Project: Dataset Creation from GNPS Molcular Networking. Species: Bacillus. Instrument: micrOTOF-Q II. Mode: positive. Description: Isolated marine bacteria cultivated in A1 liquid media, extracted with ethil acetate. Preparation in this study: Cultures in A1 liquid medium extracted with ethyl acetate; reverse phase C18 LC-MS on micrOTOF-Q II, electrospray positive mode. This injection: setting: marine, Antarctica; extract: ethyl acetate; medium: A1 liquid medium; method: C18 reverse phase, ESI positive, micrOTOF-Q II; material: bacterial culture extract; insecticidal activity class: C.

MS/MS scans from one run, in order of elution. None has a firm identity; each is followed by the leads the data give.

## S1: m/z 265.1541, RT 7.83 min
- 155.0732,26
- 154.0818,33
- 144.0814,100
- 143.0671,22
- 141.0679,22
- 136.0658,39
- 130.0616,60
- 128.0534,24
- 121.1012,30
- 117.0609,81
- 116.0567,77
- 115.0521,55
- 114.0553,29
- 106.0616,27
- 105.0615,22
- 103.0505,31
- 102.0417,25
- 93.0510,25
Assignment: Fragments with one fitting formula: 121.1012 C9H13+, 114.0553 C5H8NO2+. No formula scored well. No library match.

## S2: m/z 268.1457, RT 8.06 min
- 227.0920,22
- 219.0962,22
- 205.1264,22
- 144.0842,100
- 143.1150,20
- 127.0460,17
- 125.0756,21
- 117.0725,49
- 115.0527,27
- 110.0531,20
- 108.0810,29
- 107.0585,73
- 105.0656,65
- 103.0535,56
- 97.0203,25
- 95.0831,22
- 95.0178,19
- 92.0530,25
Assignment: Ion formula probably C16H18N3O+. Much of the strong signal is not assigned to this ion.

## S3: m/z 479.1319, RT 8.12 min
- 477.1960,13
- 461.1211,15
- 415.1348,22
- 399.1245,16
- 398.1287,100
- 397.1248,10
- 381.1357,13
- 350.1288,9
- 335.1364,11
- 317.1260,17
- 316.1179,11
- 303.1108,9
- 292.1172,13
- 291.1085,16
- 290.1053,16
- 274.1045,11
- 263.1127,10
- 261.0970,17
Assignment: Mass differences fit H2O to 461.1211. Tentative formulas, best first: C19H28O12P+ (score 0.48, explains 95%); C21H23N2O11+ (score 0.22, explains 91%). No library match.

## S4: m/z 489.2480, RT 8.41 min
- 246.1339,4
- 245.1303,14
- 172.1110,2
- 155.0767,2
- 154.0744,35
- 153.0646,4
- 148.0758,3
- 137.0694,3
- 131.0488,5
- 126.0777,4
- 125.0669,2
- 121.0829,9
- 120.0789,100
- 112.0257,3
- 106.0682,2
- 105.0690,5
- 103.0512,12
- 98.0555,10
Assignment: Ion C28H33N4O4+, likely [2M+H]+ of C14H16N2O2; structure open. This ion alone may not settle the call.
Assigned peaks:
- 245.1303 C19H17+
- 131.0488 C9H7O+
- 120.0789 C8H10N+
- 105.0690 C8H9+
- 103.0512 C3H7N2O2+

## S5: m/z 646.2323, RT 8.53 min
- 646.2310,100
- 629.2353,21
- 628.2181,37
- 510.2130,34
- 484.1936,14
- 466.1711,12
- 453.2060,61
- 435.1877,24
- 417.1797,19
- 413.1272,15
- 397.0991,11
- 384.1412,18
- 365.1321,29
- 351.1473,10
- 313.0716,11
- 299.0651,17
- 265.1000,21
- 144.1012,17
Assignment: Mass differences fit H2O to 628.2181, C6H12O6 to 466.1711. Tentative formulas, best first: C28H40NO16+ (score 0.59, explains 96%); C35H36NO11+ (score 0.30, explains 91%). If C28H40NO16+: fragment formulas: 628.2181 C28H38NO15+, 510.2130 C21H36NO13+, 484.1936 C26H30NO8+, 453.2060 C23H33O9+, 413.1272 C15H25O13+, 265.1000 C21H13+, 144.1012 C7H14NO2+. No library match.

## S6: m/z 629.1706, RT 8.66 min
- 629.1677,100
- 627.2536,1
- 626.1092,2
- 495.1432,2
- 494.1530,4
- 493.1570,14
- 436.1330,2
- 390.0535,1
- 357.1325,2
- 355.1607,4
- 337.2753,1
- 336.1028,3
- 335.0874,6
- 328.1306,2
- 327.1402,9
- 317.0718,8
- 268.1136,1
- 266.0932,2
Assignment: Tentatively Bacillibactin C, CC(O)C(NC(=O)CNC(=O)c1cccc(O)c1O)C(=O)OC(C)C(NC(=O)CNC(=O)c1cccc(O)c1O)C(=O)O or a related isomer (C26H30N4O13, [M+Na]+). Class: Peptidomimetics. This ion alone may not settle the call.

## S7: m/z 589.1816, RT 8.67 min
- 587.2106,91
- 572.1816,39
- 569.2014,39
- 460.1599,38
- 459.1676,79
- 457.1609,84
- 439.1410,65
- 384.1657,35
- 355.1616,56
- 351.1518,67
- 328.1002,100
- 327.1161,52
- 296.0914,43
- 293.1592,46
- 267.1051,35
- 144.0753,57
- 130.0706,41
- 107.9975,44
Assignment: Ion formula probably C26H29N4O12+. This ion alone may not settle the call.
Assigned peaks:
- 460.1599 C23H26NO9+
- 457.1609 C23H25N2O8+
- 296.0914 C17H14NO4+
- 144.0753 C5H10N3O2+

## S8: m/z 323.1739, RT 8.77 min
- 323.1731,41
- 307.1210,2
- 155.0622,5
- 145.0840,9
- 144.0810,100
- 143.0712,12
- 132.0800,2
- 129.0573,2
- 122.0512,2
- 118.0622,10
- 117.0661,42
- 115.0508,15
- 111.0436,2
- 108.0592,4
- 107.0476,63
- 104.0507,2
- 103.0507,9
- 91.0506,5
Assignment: Ion formula probably C20H23N2O2+.
Assigned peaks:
- 323.1731 C20H23N2O2+ (precursor)
- 144.0810 C10H10N+
- 117.0661 C4H9N2O2+
- 115.0508 C4H7N2O2+
- 107.0476 C7H7O+
- 103.0507 C3H7N2O2+
- 91.0506 C2H7N2O2+
